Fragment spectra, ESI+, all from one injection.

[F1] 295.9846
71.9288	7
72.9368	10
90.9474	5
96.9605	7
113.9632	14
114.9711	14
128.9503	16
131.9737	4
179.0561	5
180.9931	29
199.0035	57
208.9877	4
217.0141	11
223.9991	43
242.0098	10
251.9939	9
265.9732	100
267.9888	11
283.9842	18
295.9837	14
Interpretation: Likely iron adduct ion: FeC8H8N4O5+. Confidence 0.80. Eluted at 99 s.

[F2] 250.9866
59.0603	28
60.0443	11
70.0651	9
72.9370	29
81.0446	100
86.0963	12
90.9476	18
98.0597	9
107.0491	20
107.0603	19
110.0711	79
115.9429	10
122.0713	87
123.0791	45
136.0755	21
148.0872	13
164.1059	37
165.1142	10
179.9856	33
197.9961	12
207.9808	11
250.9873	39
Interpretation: Mass differences fit HNCO to 207.9808. No confident formula. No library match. Eluted at 99 s.

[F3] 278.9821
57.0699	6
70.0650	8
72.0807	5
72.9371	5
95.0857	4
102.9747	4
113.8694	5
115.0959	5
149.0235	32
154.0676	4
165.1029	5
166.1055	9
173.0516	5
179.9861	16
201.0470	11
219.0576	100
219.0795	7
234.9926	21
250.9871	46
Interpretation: Mass differences fit CO to 250.9871, CO2 to 234.9926. Fragments with one fitting formula: 72.0807 C4H10N+, 70.0650 C4H8N+, 57.0699 C4H9+. No confident formula. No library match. Eluted at 100 s.

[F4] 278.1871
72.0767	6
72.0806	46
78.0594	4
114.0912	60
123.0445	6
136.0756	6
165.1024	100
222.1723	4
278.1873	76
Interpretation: Best ion formula, uncertain: C15H24N3O2+. Confidence 0.61. Eluted at 100 s.
Peaks:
  278.1873 = C15H24N3O2+ precursor
  165.1024 = C9H13N2O+
  136.0756 = C8H10NO+
  123.0445 = C7H7O2+
  114.0912 = C6H12NO+
  72.0806 = C4H10N+

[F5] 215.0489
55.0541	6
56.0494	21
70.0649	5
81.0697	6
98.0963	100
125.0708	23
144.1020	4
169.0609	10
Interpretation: Best ion formula, uncertain: C8H11N2O3S+. This scan alone may not settle the call. Much of the strong signal is not assigned to this ion. Eluted at 101 s.

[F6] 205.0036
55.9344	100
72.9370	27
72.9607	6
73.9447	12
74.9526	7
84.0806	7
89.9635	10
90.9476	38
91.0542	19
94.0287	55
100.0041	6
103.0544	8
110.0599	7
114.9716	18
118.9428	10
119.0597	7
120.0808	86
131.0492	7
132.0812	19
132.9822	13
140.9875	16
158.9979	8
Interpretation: Likely iron adduct ion: FeC5H11NO4+. Confidence 0.93. Eluted at 102 s.

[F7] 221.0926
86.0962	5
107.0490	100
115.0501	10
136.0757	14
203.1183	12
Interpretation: Tentatively O=C1CNC(=O)C(Cc2ccc(O)cc2)N1 or a related isomer (C11H12N2O3, [M+H]+). Class: Carboxylic acids and derivatives. Confidence 0.70. Eluted at 103 s.
Peaks:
  136.0757 = C8H10NO+ loss of C3H3NO2
  115.0501 = C4H7N2O2+
  107.0490 = C7H7O+
Ranked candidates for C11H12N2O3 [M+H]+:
  O=C1CNC(=O)C(Cc2ccc(O)cc2)N1: 70%
  5-[(4-hydroxyphenyl)methyl]-1,3-diazinane-2,4-dione, O=C1NCC(Cc2ccc(O)cc2)C(=O)N1: 3%
  none of these: 27%

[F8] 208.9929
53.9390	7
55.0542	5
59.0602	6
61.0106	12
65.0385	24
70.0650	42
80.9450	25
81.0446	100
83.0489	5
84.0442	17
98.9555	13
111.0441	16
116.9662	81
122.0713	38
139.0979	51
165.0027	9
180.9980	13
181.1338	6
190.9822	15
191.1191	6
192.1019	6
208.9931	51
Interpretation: Mass differences fit H2O to 190.9822, CO to 180.9980. No confident formula. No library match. Eluted at 103 s.

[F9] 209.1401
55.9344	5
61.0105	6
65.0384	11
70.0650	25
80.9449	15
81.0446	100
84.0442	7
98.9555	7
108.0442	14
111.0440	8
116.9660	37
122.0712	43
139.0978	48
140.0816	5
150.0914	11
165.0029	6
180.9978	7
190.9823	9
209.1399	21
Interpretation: Tentatively N-[(4-amino-2-methylpyrimidin-5-yl)methyl]butanamide, CCCC(=O)NCc1cnc(C)nc1N or a related isomer (C10H16N4O, [M+H]+). Confidence 0.51. Eluted at 104 s.
Peaks:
  209.1399 = C10H17N4O+ precursor
  150.0914 = C9H12NO+ loss of CH5N3
  140.0816 = C6H10N3O+ loss of C4H7N
  139.0978 = C6H11N4+ loss of C4H6O
  122.0712 = C6H8N3+ loss of C4H9NO
  108.0442 = C6H6NO+
  84.0442 = C4H6NO+
  81.0446 = C4H5N2+
  70.0650 = C4H8N+
  65.0384 = C5H5+
Ranked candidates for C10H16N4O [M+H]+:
  N-[(4-amino-2-methylpyrimidin-5-yl)methyl]butanamide, CCCC(=O)NCc1cnc(C)nc1N: 29%
  Cc1ncc(CNC(=O)C(C)C)c(N)n1: 5%
  none of these: 66%

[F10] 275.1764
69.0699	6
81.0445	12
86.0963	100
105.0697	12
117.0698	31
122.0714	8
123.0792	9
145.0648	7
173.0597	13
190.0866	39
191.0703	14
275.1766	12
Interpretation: Candidate ion formulas, none certain: C16H23N2O2+, score 0.83. The first would be C16H22N2O2 as [M+H]+. Under C16H23N2O2+: assigned ions: 190.0866 C11H12NO2+, 173.0597 C11H9O2+, 145.0648 C10H9O+, 117.0698 C9H9+, 105.0697 C8H9+, 86.0963 C5H12N+, 81.0445 C4H5N2+, 69.0699 C5H9+. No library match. Eluted at 106 s.

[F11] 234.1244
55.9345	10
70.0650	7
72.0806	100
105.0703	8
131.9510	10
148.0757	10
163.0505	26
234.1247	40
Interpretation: Best ion formula, uncertain: C12H16N3O2+. Confidence 0.83. Eluted at 106 s.
Peaks:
  234.1247 = C12H16N3O2+ precursor
  163.0505 = C8H7N2O2+ loss of C4H9N
  148.0757 = C9H10NO+ loss of C3H6N2O
  105.0703 = C8H9+
  72.0806 = C4H10N+
  70.0650 = C4H8N+

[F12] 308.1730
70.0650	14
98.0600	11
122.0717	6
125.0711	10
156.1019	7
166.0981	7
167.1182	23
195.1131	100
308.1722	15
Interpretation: Ion C14H22N5O3+, likely [M+H]+ of C14H21N5O3; structure open. Confidence 0.75. Eluted at 107 s.
Peaks:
  308.1722 = C14H22N5O3+ precursor
  195.1131 = C10H15N2O2+
  167.1182 = C9H15N2O+
  166.0981 = C8H12N3O+
  156.1019 = C8H14NO2+
  125.0711 = C6H9N2O+
  122.0717 = C6H8N3+
  98.0600 = C5H8NO+
  70.0650 = C4H8N+

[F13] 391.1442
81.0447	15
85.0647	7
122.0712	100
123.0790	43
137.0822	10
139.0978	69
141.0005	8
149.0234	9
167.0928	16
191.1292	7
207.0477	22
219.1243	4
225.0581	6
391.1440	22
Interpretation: Candidate ion formulas, none certain: C18H23N4O4S+, score 0.64. The first would be C18H22N4O4S as [M+H]+. Under C18H23N4O4S+: fragment formulas: 225.0581 C11H13O3S+, 219.1243 C11H15N4O+, 207.0477 C11H11O2S+, 191.1292 C10H15N4+, 167.0928 C7H11N4O+, 149.0234 C8H5O3+, 141.0005 C6H5O2S+, 139.0978 C6H11N4+, 137.0822 C6H9N4+, 122.0712 C6H8N3+, 85.0647 C5H9O+, 81.0447 C4H5N2+. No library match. Eluted at 107 s.

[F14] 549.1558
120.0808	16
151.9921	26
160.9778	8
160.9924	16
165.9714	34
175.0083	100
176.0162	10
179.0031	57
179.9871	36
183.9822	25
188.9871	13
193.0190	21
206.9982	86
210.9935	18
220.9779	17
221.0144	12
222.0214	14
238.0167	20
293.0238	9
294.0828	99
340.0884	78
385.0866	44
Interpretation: Fragments with one fitting formula: 120.0808 C8H10N+. No confident formula. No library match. Eluted at 109 s.

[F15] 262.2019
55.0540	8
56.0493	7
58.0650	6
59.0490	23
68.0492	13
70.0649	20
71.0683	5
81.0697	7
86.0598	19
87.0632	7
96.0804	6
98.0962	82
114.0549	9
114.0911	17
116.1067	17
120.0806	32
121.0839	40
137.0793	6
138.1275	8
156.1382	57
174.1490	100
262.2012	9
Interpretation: Ion C13H28NO4+, likely [M+H]+ of C13H27NO4; structure open. Confidence 0.87. Eluted at 110 s.
Peaks:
  262.2012 = C13H28NO4+ precursor
  174.1490 = C9H20NO2+ loss of C4H8O2
  156.1382 = C9H18NO+
  138.1275 = C9H16N+
  120.0806 = C8H10N+
  116.1067 = C6H14NO+
  114.0911 = C6H12NO+
  114.0549 = C5H8NO2+
  98.0962 = C6H12N+
  96.0804 = C6H10N+
  86.0598 = C4H8NO+
  81.0697 = C6H9+
  70.0649 = C4H8N+
  68.0492 = C4H6N+
  59.0490 = C3H7O+
  58.0650 = C3H8N+
  56.0493 = C3H6N+
  55.0540 = C4H7+

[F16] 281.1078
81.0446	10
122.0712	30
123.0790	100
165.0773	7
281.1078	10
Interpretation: [M+H]+ of C12H16N4O2S; best candidate, uncertain: Cc1ncc(Cn2c(C)c(CCO)sc2=O)c(N)n1. Confidence 0.66. Eluted at 111 s.
Peaks:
  281.1078 = C12H17N4O2S+ precursor
  165.0773 = C7H9N4O+
  123.0790 = C6H9N3+•
  122.0712 = C6H8N3+
  81.0446 = C4H5N2+
Ranked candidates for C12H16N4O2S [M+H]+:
  Cc1ncc(Cn2c(C)c(CCO)sc2=O)c(N)n1: 66%
  none of these: 34%

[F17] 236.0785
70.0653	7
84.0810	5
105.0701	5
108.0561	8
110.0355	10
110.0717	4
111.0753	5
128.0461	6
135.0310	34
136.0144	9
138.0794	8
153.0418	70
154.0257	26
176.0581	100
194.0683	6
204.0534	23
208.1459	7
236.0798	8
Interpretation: Ion C9H10N5O3+, likely [M+H]+ of C9H9N5O3; structure open. Eluted at 111 s.

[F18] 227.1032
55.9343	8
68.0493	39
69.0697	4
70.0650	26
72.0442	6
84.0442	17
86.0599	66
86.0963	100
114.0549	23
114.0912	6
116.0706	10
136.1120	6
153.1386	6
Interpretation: Ion C10H15N2O4+, likely [M+H]+ of C10H14N2O4; structure open. Class: Carboxylic acids and derivatives. Confidence 0.85. Eluted at 113 s.
Peaks:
  136.1120 = C9H14N+ loss of CHNO4
  116.0706 = C5H10NO2+
  114.0912 = C6H12NO+
  114.0549 = C5H8NO2+
  86.0963 = C5H12N+
  86.0599 = C4H8NO+
  84.0442 = C4H6NO+
  72.0442 = C3H6NO+
  70.0650 = C4H8N+
  69.0697 = C5H9+
  68.0493 = C4H6N+

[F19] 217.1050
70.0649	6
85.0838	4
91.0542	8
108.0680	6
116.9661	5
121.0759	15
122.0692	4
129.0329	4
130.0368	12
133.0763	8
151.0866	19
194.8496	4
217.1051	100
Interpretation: Fragments with one fitting formula: 151.0866 C8H11N2O+, 133.0763 C8H9N2+, 121.0759 C7H9N2+, 91.0542 C7H7+, 70.0649 C4H8N+. No confident formula. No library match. Eluted at 114 s.

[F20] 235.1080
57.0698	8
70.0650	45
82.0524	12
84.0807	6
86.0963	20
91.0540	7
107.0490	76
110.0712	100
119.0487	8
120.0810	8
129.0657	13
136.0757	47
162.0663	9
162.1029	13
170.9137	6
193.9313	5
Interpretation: Ion C12H15N2O3+, likely [M+H]+ of C12H14N2O3; structure open. Confidence 0.80. Eluted at 116 s.
Peaks:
  162.1029 = C11H14O+•
  136.0757 = C8H10NO+ loss of C4H5NO2
  129.0657 = C5H9N2O2+
  120.0810 = C8H10N+
  119.0487 = C8H7O+
  107.0490 = C7H7O+
  91.0540 = C7H7+
  84.0807 = C5H10N+
  70.0650 = C4H8N+
  57.0698 = C4H9+
Ranked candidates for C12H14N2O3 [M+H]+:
  cyclo(L-Tyr-Ala), CC1NC(=O)C(Cc2ccc(O)cc2)NC1=O: 53%
  none of these: 47%

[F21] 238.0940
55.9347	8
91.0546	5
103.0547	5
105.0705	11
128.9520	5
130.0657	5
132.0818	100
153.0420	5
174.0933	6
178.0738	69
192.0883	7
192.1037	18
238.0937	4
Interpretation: Ion C9H12N5O3+, likely [M+H]+ of C9H11N5O3; structure open. Much of the strong signal is not assigned to this ion. Eluted at 124 s.

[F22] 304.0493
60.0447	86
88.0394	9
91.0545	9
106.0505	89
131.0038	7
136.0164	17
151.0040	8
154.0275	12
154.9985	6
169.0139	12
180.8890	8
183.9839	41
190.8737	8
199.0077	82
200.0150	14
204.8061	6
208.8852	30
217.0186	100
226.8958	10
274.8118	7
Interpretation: Fragments with one fitting formula: 91.0545 C7H7+, 88.0394 C3H6NO2+, 60.0447 C2H6NO+. No confident formula. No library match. Eluted at 125 s.

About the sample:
Species: Escherichia coli
Acquired on: Orbitrap ID-X
This injection: method: Orbitrap ID-X LC-MS/MS; extract: butanol
Data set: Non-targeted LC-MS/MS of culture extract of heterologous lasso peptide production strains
